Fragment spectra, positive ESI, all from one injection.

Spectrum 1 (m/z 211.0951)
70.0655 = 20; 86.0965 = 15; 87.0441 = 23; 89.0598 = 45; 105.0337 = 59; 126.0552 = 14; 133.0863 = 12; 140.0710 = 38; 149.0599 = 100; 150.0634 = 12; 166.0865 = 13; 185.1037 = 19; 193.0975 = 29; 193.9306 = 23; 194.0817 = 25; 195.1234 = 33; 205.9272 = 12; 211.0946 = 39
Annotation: By mass alone: 166.0865 C9H12NO2+, 140.0710 C7H10NO2+, 133.0863 C6H13O3+, 89.0598 C4H9O2+, 87.0441 C4H7O2+, 70.0655 C4H8N+. tR 0.6 min.

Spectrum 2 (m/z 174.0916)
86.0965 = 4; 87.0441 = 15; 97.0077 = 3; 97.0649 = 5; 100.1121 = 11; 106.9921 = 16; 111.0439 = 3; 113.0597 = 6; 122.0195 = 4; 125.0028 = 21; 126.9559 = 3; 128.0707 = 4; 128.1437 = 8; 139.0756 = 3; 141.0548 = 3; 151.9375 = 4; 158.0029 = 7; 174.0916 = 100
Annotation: Tentative composition C11H12NO+. This scan alone may not settle the call. tR 0.8 min.

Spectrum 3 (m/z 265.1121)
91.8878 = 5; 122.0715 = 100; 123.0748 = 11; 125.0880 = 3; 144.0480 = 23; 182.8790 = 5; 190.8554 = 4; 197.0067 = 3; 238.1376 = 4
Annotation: The ion is C12H17N4OS+. Likely class: Diazines. This scan alone may not settle the call. tR 0.8 min.
Fragment ions: m/z 144.0480 C6H10NOS+; m/z 122.0715 C6H8N3+

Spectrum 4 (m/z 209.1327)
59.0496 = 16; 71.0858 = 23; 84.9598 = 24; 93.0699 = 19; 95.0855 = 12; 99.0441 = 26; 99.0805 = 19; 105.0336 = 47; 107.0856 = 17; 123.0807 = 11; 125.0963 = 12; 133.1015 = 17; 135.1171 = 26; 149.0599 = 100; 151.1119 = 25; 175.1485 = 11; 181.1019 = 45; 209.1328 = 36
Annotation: The ion is C16H17+. This scan alone may not settle the call. Much of the strong signal is not assigned to this ion. tR 3.7 min.

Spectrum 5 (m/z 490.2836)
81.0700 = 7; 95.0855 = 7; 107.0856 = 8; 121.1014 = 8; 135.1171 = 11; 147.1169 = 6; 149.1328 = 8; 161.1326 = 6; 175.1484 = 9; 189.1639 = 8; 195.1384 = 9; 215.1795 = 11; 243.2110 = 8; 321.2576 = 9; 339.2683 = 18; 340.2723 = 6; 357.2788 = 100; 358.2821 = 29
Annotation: The ion is C24H44NO7S+. tR 4.3 min.

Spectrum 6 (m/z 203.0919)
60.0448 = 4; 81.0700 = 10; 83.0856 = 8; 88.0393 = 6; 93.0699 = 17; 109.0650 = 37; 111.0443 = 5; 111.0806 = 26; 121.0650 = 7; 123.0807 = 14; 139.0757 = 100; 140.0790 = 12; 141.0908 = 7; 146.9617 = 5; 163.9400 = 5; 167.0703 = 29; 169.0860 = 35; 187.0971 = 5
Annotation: Likely formula C9H14O5 ([M+H]+, ion C9H15O5+). tR 2.0 min.
Fragment ions: m/z 167.0703 C9H11O3+ (loss of 2 H2O); m/z 141.0908 C8H13O2+ (loss of CH2O3); m/z 139.0757 C8H11O2+ (loss of CH2O2 + H2O); m/z 123.0807 C8H11O+ (loss of CH4O4); m/z 121.0650 C8H9O+ (loss of CH6O4); m/z 111.0806 C7H11O+ (loss of C2H4O4); m/z 111.0443 C6H7O2+ (loss of C3H8O3); m/z 109.0650 C7H9O+ (loss of C2H6O4); m/z 93.0699 C7H9+; m/z 83.0856 C6H11+; m/z 81.0700 C6H9+

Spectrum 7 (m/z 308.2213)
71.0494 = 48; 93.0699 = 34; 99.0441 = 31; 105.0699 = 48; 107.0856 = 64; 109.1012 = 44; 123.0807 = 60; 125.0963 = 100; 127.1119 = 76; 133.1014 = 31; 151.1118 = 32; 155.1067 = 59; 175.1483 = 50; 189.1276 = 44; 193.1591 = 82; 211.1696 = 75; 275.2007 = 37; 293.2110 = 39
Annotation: Tentative composition C18H30NO3+. tR 3.6 min.
Fragment ions: m/z 211.1696 C13H23O2+ (loss of C5H7NO); m/z 193.1591 C13H21O+; m/z 189.1276 C13H17O+; m/z 175.1483 C13H19+; m/z 155.1067 C9H15O2+; m/z 151.1118 C10H15O+; m/z 133.1014 C10H13+; m/z 127.1119 C8H15O+; m/z 125.0963 C8H13O+; m/z 123.0807 C8H11O+; m/z 109.1012 C8H13+; m/z 107.0856 C8H11+; m/z 105.0699 C8H9+; m/z 99.0441 C5H7O2+; m/z 93.0699 C7H9+; m/z 71.0494 C4H7O+

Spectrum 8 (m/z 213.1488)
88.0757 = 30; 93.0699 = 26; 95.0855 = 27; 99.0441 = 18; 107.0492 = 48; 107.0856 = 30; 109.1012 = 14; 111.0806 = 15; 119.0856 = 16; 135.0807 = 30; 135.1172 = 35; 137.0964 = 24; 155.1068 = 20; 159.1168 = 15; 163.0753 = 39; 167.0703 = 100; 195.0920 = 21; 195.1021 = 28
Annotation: Likely formula C12H20O3 ([M+H]+, ion C12H21O3+). tR 2.6 min.
Fragment ions: m/z 159.1168 C12H15+ (loss of 3 H2O); m/z 155.1068 C9H15O2+ (loss of C3H6O); m/z 137.0964 C9H13O+ (loss of C3H8O2); m/z 135.1172 C10H15+ (loss of C2H6O3); m/z 135.0807 C9H11O+ (loss of C3H10O2); m/z 119.0856 C9H11+ (loss of C3H10O3); m/z 111.0806 C7H11O+; m/z 109.1012 C8H13+; m/z 107.0856 C8H11+; m/z 107.0492 C7H7O+; m/z 99.0441 C5H7O2+; m/z 95.0855 C7H11+; m/z 93.0699 C7H9+

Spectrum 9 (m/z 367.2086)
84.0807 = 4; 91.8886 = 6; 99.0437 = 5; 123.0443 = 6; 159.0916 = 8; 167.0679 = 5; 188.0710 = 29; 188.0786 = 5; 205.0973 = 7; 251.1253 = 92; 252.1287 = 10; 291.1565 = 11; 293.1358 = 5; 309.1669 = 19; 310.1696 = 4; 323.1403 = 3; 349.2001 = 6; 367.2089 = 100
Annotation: Likely formula C18H32O6 ([M+Na]+, ion C18H32NaO6+). tR 3.2 min.
Fragment ions: m/z 367.2089 precursor; m/z 309.1669 C15H26NaO5+ (loss of C3H6O); m/z 293.1358 C14H22NaO5+ (loss of C4H10O); m/z 291.1565 C15H24NaO4+ (loss of C3H8O2); m/z 251.1253 C12H20NaO4+; m/z 167.0679 C7H12NaO3+; m/z 123.0443 C7H7O2+; m/z 99.0437 C5H7O2+

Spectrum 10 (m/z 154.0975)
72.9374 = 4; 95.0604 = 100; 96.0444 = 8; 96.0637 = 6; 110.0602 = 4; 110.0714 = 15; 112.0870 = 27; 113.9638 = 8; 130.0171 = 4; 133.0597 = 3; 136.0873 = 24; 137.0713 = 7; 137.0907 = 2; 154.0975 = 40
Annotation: [M+H]+ of C7H11N3O, probably N-Acetylhistamine, CC(=O)NCCc1c[nH]cn1. tR 0.3 min.
Fragment ions: m/z 154.0975 precursor; m/z 137.0713 C7H9N2O+ (loss of NH3); m/z 136.0873 C7H10N3+ (loss of H2O); m/z 112.0870 C5H10N3+ (loss of C2H2O); m/z 110.0714 C5H8N3+ (loss of C2H4O); m/z 110.0602 C6H8NO+ (loss of CH4N2); m/z 96.0444 C5H6NO+ (loss of C2H6N2); m/z 95.0604 C5H7N2+ from *CCc1c[nH]cn1
Structure candidates for C7H11N3O [M+H]+, most likely first: 89% N-Acetylhistamine, CC(=O)NCCc1c[nH]cn1; 11% something else

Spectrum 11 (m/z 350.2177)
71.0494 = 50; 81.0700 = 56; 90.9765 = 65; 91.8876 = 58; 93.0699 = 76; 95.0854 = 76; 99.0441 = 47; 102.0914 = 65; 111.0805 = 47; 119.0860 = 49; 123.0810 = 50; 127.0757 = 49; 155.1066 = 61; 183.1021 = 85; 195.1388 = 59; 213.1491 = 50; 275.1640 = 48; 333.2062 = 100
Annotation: The ion is C16H32NO7+. Another ion of the same compound would help confirm this. tR 3.8 min.
Fragment ions: m/z 213.1491 C12H21O3+; m/z 183.1021 C10H15O3+; m/z 155.1066 C9H15O2+; m/z 127.0757 C7H11O2+; m/z 123.0810 C8H11O+; m/z 119.0860 C9H11+; m/z 111.0805 C7H11O+; m/z 102.0914 C5H12NO+; m/z 99.0441 C5H7O2+; m/z 95.0854 C7H11+; m/z 93.0699 C7H9+; m/z 81.0700 C6H9+; m/z 71.0494 C4H7O+

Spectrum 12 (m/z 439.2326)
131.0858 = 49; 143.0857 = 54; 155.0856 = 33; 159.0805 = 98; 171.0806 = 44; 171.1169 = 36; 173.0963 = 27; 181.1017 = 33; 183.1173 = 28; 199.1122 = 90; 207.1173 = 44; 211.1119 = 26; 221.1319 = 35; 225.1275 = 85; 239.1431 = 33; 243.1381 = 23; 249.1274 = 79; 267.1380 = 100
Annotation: The ion is C23H35O8+. tR 3.2 min.
Fragment ions: m/z 243.1381 C16H19O2+; m/z 239.1431 C17H19O+; m/z 225.1275 C16H17O+; m/z 221.1319 C17H17+; m/z 211.1119 C15H15O+; m/z 207.1173 C16H15+; m/z 199.1122 C14H15O+; m/z 183.1173 C14H15+; m/z 181.1017 C14H13+; m/z 173.0963 C12H13O+; m/z 171.1169 C13H15+; m/z 171.0806 C12H11O+; m/z 159.0805 C11H11O+; m/z 155.0856 C12H11+; m/z 143.0857 C11H11+; m/z 131.0858 C10H11+

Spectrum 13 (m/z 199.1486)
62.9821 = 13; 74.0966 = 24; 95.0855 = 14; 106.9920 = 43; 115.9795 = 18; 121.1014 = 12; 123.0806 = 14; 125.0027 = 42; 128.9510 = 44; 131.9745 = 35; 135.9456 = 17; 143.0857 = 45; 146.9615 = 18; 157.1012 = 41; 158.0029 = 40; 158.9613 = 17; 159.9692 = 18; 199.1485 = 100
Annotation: Neutral losses: C3H6 to 157.1012, C4H8 to 143.0857, C6H6 to 121.1014. By mass alone: 157.1012 C12H13+, 143.0857 C11H11+, 121.1014 C9H13+, 95.0855 C7H11+. tR 3.7 min.

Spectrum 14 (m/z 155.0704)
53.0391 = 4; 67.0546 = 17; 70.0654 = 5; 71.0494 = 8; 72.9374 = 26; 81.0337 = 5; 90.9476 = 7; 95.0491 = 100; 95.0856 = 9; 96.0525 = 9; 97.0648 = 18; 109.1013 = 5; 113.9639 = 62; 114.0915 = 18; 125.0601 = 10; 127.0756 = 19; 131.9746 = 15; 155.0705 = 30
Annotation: Likely formula C8H10O3 ([M+H]+, ion C8H11O3+). tR 4.6 min.
Fragment ions: m/z 155.0705 precursor; m/z 127.0756 C7H11O2+ (loss of CO); m/z 125.0601 C7H9O2+ (loss of CH2O); m/z 97.0648 C6H9O+ (loss of C2H2O2); m/z 95.0491 C6H7O+ (loss of C2H4O2); m/z 81.0337 C5H5O+ (loss of C3H6O2); m/z 71.0494 C4H7O+ (loss of C4H4O2); m/z 67.0546 C5H7+ (loss of C3H4O3); m/z 53.0391 C4H5+

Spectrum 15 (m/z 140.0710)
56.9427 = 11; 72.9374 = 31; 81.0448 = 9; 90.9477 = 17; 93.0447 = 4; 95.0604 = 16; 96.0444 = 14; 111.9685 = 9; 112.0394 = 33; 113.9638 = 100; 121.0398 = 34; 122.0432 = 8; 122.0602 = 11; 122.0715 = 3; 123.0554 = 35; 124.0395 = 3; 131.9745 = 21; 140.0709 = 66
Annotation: Neutral losses: H2O to 122.0602, C2H4 to 112.0394. By mass alone: 122.0602 C7H8NO+, 112.0394 C5H6NO2+, 96.0444 C5H6NO+, 95.0604 C5H7N2+, 81.0448 C4H5N2+. tR 0.3 min.

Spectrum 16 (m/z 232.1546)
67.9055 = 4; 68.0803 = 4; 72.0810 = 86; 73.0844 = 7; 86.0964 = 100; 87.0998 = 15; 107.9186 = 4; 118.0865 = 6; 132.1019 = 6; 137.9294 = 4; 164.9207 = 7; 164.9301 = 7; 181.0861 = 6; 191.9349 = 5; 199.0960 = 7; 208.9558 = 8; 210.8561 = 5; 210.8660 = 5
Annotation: The ion is C11H22NO4+. Likely class: Carboxylic acids and derivatives. This scan alone may not settle the call. tR 0.9 min.
Fragment ions: m/z 132.1019 C6H14NO2+; m/z 118.0865 C5H12NO2+; m/z 86.0964 C5H12N+; m/z 72.0810 C4H10N+

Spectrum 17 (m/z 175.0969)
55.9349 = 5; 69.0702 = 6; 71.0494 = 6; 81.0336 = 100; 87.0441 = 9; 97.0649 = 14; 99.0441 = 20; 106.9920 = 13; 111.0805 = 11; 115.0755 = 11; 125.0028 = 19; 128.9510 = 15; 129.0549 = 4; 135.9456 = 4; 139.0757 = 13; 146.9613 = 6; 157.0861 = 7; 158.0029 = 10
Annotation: Likely formula C8H14O4 ([M+H]+, ion C8H15O4+). tR 0.5 min.
Fragment ions: m/z 157.0861 C8H13O3+ (loss of H2O); m/z 139.0757 C8H11O2+ (loss of 2 H2O); m/z 129.0549 C6H9O3+ (loss of C2H6O); m/z 115.0755 C6H11O2+ (loss of C2H4O2); m/z 111.0805 C7H11O+ (loss of CH2O2 + H2O); m/z 99.0441 C5H7O2+ (loss of C3H8O2); m/z 97.0649 C6H9O+ (loss of C2H6O3); m/z 87.0441 C4H7O2+ (loss of C4H8O2); m/z 81.0336 C5H5O+ (loss of C3H10O3); m/z 71.0494 C4H7O+; m/z 69.0702 C5H9+

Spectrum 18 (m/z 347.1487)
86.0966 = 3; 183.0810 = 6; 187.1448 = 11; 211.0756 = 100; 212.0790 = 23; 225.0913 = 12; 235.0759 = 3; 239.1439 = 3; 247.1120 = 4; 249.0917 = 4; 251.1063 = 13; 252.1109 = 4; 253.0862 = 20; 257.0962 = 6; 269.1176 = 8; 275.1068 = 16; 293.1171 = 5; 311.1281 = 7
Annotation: [M+H]+ of C19H22O6; a weak lead is Oc1ccc2cc1-c1cc(ccc1O)CC(O)C(O)CC(O)C(O)C2 or something close to it. tR 2.5 min.
Fragment ions: m/z 311.1281 C19H19O4+ (loss of 2 H2O); m/z 293.1171 C19H17O3+ (loss of 3 H2O); m/z 275.1068 C19H15O2+ (loss of H8O4); m/z 269.1176 C17H17O3+ (loss of C2H6O3); m/z 257.0962 C19H13O+ (loss of H10O5); m/z 253.0862 C16H13O3+ (loss of C3H10O3); m/z 251.1063 C17H15O2+ (loss of C2H8O4); m/z 247.1120 C18H15O+; m/z 225.0913 C15H13O2+; m/z 211.0756 C14H11O2+; m/z 183.0810 C13H11O+
Structure candidates for C19H22O6 [M+H]+, most likely first: 35% Oc1ccc2cc1-c1cc(ccc1O)CC(O)C(O)CC(O)C(O)C2; 11% Oc1ccc2cc1-c1cc(ccc1O)CC(O)C(O)C(O)CC(O)C2; 54% something else

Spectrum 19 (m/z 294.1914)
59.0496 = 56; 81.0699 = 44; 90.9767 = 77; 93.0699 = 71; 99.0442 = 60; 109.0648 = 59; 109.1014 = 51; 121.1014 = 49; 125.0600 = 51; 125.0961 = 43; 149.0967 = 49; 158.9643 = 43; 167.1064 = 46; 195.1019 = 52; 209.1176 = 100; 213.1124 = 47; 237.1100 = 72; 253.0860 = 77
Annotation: Likely formula C13H24O6 ([M+NH4]+, ion C13H28NO6+). This scan alone may not settle the call. tR 2.7 min.
Fragment ions: m/z 213.1124 C11H17O4+ (loss of C2H11NO2); m/z 209.1176 C12H17O3+ (loss of CH11NO3); m/z 195.1019 C11H15O3+ (loss of C2H13NO3); m/z 167.1064 C10H15O2+; m/z 149.0967 C10H13O+; m/z 125.0961 C8H13O+; m/z 125.0600 C7H9O2+; m/z 121.1014 C9H13+; m/z 109.1014 C8H13+; m/z 109.0648 C7H9O+; m/z 99.0442 C5H7O2+; m/z 93.0699 C7H9+; m/z 81.0699 C6H9+; m/z 59.0496 C3H7O+

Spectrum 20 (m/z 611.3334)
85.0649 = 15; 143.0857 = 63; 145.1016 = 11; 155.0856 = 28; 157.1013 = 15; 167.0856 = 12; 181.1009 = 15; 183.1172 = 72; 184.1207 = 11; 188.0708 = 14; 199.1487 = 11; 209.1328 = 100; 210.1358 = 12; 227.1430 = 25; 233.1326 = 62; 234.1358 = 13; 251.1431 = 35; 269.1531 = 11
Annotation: By mass alone: 157.1013 C12H13+, 155.0856 C12H11+, 145.1016 C11H13+, 143.0857 C11H11+, 85.0649 C5H9O+. Candidate ion formulas, none certain: C34H47N2O8+ (score 0.25, explains 96%). tR 3.6 min.

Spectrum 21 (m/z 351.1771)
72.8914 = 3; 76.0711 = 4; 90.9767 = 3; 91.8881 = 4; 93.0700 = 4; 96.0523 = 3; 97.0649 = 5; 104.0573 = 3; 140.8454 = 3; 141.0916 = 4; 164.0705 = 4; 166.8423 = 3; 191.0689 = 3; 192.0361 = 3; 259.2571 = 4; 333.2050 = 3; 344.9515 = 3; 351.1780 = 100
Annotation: The ion is C17H28NaO6+. This scan alone may not settle the call. tR 2.9 min.

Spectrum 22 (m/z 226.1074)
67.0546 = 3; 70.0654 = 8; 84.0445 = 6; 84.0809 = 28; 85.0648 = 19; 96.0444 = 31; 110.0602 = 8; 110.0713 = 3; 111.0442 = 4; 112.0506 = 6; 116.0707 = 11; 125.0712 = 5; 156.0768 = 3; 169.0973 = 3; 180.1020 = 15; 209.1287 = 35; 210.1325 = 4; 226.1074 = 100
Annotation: Likely formula C11H15NO4 ([M+H]+, ion C11H16NO4+). tR 0.3 min.
Fragment ions: m/z 226.1074 precursor; m/z 180.1020 C10H14NO2+ (loss of CH2O2); m/z 116.0707 C5H10NO2+; m/z 111.0442 C6H7O2+; m/z 110.0602 C6H8NO+; m/z 96.0444 C5H6NO+; m/z 85.0648 C5H9O+; m/z 84.0809 C5H10N+; m/z 84.0445 C4H6NO+; m/z 70.0654 C4H8N+; m/z 67.0546 C5H7+

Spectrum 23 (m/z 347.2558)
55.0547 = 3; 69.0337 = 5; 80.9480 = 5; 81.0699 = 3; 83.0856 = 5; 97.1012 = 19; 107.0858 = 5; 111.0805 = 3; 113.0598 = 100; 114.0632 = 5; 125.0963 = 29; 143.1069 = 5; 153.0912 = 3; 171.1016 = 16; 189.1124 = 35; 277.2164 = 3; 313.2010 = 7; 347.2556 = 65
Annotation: By mass alone: 171.1016 C9H15O3+, 125.0963 C8H13O+, 113.0598 C6H9O2+, 97.1012 C7H13+, 83.0856 C6H11+. tR 4.4 min.

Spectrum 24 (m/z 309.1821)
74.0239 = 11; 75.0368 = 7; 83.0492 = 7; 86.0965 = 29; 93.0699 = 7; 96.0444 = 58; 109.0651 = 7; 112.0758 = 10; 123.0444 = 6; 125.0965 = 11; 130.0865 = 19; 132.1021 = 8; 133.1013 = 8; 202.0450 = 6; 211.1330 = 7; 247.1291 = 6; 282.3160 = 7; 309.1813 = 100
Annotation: Tentative composition C16H25N2O4+. This scan alone may not settle the call. tR 2.6 min.
Fragment ions: m/z 309.1813 precursor; m/z 211.1330 C12H19O3+ (loss of C4H6N2O); m/z 133.1013 C10H13+; m/z 132.1021 C6H14NO2+; m/z 130.0865 C6H12NO2+; m/z 125.0965 C8H13O+; m/z 123.0444 C7H7O2+; m/z 112.0758 C6H10NO+; m/z 109.0651 C7H9O+; m/z 96.0444 C5H6NO+; m/z 93.0699 C7H9+; m/z 86.0965 C5H12N+; m/z 83.0492 C5H7O+; m/z 74.0239 C2H4NO2+

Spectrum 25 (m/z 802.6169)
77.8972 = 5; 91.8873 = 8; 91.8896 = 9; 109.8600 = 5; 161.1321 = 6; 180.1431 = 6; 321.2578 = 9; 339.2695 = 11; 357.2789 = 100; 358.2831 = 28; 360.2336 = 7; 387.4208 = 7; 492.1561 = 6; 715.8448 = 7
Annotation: Tentative composition C48H84NO8+. Another ion of the same compound would help confirm this. tR 5.0 min.
Fragment ions: m/z 360.2336 C25H30NO+; m/z 357.2789 C24H37O2+; m/z 339.2695 C24H35O+; m/z 321.2578 C24H33+; m/z 161.1321 C12H17+
